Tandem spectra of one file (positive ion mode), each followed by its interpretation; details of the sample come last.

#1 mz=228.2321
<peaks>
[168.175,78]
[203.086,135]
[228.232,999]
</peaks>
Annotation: Ion formula C14H30NO+; adduct and structure open. This scan alone may not settle the call. RT = 26.7 min Energy setting: 21.

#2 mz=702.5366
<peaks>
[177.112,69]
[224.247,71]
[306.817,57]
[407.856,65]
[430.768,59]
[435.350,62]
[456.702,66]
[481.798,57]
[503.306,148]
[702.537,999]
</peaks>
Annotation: Tentative composition C35H76NO12+. This scan alone may not settle the call. RT = 26.7 min Energy setting: 21.

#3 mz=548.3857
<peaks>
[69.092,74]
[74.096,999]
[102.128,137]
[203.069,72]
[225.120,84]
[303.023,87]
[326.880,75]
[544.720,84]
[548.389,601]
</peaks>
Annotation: No confident formula. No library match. RT = 26.7 min Energy setting: 21.

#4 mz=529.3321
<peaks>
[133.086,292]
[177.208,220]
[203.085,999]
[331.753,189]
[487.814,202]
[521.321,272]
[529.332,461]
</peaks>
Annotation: Candidate ion formulas, none certain: C35H45O4+ (45% of fragment height). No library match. RT = 26.8 min Energy setting: 21.

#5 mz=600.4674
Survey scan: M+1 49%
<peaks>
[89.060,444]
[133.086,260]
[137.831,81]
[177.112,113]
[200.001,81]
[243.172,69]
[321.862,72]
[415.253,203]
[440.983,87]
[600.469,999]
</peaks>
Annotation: Peaks explained: 415.253 C18H39O10+, 177.112 C8H17O4+, 133.086 C6H13O3+, 89.060 C4H9O2+. Likely Polidocanol, CCCCCCCCCCCCOCCOCCOCCOCCOCCOCCOCCOCCOCCO or a close isomer (C30H62O10, [M+NH4]+). Class: Organooxygen compounds. RT = 26.8 min Energy setting: 21.
Ranked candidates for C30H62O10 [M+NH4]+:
- Polidocanol, CCCCCCCCCCCCOCCOCCOCCOCCOCCOCCOCCOCCOCCO: 0.82
- none of these: 0.18

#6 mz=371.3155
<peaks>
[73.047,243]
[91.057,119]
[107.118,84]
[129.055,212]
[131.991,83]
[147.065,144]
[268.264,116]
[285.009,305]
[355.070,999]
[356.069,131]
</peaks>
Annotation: Likely siloxane background ion. RT = 26.8 min Energy setting: 21.

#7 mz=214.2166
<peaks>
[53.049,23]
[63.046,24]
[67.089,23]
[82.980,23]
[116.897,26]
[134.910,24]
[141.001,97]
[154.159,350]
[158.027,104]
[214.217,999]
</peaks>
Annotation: Tentative composition C13H28NO+. This spectrum alone may not be enough to confirm it. RT = 26.8 min Energy setting: 21.

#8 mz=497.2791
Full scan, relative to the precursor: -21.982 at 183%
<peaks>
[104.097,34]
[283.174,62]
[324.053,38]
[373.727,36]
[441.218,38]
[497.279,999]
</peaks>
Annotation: Ion formula C28H43NaO4P+; adduct and structure open. This ion alone may not settle the call. RT = 26.8 min Energy setting: 21.

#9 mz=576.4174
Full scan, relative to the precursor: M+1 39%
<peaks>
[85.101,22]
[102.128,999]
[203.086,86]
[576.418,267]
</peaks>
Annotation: Candidate ion formulas, none certain: C34H59NO4P+ (63% of fragment height). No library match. RT = 26.8 min Energy setting: 21.

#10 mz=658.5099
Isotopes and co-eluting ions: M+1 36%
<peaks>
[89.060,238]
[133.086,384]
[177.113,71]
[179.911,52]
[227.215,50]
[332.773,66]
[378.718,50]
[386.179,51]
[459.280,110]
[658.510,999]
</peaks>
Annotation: Assigned ions: 459.280 C20H43O11+, 133.086 C6H13O3+, 89.060 C4H9O2+. Ion C33H72NO11+, likely [M+NH4]+ of C33H68O11; structure open. Class: Organooxygen compounds. RT = 26.8 min Energy setting: 21.
Ranked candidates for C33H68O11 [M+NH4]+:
- CCCCCCCCCCCC(C)OCCOCCOCCOCCOCCOCCOCCOCCOCCOCCO: 0.18
- C13-Alcohol-10-ethoxylate, CCCCCCCCCCCCCOCCOCCOCCOCCOCCOCCOCCOCCOCCOCCO: 0.11
- none of these: 0.71

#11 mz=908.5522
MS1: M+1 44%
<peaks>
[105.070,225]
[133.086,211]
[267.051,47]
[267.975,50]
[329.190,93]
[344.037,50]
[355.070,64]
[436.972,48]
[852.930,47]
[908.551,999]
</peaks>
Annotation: No confident formula. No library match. RT = 26.8 min Energy setting: 21.

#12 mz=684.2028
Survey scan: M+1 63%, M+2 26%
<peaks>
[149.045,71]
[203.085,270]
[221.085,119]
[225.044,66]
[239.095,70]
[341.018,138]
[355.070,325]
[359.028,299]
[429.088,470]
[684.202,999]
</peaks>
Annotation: Likely siloxane background ion. RT = 26.8 min Energy setting: 21.

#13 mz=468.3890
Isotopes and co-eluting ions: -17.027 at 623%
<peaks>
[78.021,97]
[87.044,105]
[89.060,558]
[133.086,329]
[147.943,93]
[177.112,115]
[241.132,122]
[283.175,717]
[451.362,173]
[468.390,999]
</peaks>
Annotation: Mass differences fit NH3 to 451.362. Ion C24H54NO7+, likely [M+NH4]+ of C24H50O7; structure open. Class: Organooxygen compounds. RT = 26.8 min Energy setting: 21.
Ranked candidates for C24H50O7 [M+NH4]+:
- Hexaethylene glycol monododecyl ether, CCCCCCCCCCCCOCCOCCOCCOCCOCCOCCO: 0.38
- CCCCCCCCCCC(C)OCCOCCOCCOCCOCCOCCO (in silico): 0.05
- none of these: 0.57

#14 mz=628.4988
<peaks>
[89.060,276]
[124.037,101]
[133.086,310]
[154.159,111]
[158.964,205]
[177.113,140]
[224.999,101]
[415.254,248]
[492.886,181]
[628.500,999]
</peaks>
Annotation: No confident formula. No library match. RT = 26.8 min Energy setting: 21.

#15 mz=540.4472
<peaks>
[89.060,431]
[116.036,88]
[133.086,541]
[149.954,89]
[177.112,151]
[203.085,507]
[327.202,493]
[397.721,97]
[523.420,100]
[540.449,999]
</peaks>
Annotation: Mass differences fit NH3 to 523.420. Ion C28H62NO8+, likely [M+NH4]+ of C28H58O8; structure open. RT = 26.8 min Energy setting: 21.

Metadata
Organism: Homo sapiens; human cytomegalovirus
Acquired on: Thermo Orbitrap Exploris 240
Study design: Human foreskin fibroblasts infected with HCMV were treated with the viral DNA synthesis inhibitor phosphonoacetic acid or water vehicle. The study tests whether late viral gene expression is required for the increase in phosphatidylcholine lipids seen in infection.
Method: positive mode, reversed phase C18
Time: 72 hours post infection
Material: cultured primary fibroblast cells
Strain: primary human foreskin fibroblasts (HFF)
Treatment: HCMV infection with vehicle (water)
Title: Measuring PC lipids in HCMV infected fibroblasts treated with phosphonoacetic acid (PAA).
